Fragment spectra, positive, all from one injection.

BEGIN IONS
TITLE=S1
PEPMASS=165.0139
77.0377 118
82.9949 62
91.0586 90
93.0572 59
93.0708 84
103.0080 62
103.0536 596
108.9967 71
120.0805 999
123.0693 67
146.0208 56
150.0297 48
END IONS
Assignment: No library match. No confident formula. It comes off at 55 s.

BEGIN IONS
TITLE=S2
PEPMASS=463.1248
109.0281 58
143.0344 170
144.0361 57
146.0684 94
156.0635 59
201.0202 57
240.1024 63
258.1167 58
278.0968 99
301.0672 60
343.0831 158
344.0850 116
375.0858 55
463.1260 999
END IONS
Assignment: Likely Cc1cc(C)nc(NS(=O)(=O)c2ccc(NC3OC(CO)C(O)C(O)C3O)cc2)n1 (C18H24N4O7S, [M+Na]+). Class: Benzene and substituted derivatives. This ion alone may not settle the call. Confidence 0.73. It comes off at 127 s.
Assigned peaks: 109.0281: C6H5O2+; 146.0684: C6H9N3Na+; 463.1260: precursor

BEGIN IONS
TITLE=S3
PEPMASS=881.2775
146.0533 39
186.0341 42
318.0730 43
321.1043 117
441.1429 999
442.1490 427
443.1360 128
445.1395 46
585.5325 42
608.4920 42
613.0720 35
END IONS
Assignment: Tentatively Cc1cc(C)nc(NS(=O)(=O)c2ccc(NC3OC(CO)C(O)C(O)C3O)cc2)n1 (C18H24N4O7S, [2M+H]+). This ion alone may not settle the call. Confidence 0.66. It comes off at 129 s.

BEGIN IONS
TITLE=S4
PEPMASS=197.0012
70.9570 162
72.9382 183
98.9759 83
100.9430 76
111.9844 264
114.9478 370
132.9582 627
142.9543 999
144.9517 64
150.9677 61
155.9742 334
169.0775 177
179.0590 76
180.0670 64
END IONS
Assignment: Likely inorganic or metal-containing ion. Confidence 0.80. It comes off at 157 s.

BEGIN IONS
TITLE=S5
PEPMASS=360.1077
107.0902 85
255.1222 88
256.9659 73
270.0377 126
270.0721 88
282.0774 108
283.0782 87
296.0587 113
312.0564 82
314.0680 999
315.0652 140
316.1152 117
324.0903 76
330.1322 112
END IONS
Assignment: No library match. No confident formula. It comes off at 205 s.

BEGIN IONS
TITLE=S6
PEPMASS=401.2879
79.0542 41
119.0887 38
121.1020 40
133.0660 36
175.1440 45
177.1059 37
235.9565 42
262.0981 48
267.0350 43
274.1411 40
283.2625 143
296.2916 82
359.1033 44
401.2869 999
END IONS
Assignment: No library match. No confident formula. It comes off at 401 s.

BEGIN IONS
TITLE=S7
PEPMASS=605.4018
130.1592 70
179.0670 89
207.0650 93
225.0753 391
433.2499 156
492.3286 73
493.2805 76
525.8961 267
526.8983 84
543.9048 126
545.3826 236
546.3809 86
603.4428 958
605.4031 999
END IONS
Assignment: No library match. No confident formula. Precursor loses C2H4O2 to 545.3826. It comes off at 617 s.

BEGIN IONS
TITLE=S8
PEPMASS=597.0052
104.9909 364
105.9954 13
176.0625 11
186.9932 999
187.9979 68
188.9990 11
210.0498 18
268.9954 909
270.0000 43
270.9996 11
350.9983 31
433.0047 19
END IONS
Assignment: Likely salt cluster ion: C14H21O14Na8+. A better scan would help confirm this. Confidence 0.85. It comes off at 763 s.

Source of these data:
Mass spectrometer: impact
Setting: static 24-well plate, 37 C
Medium: SCFM1 artificial sputum medium
Time: 72 h
Run type: medium control
Data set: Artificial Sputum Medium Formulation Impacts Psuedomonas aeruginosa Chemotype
Tags: artificial sputum medium, ASM, Biofilm
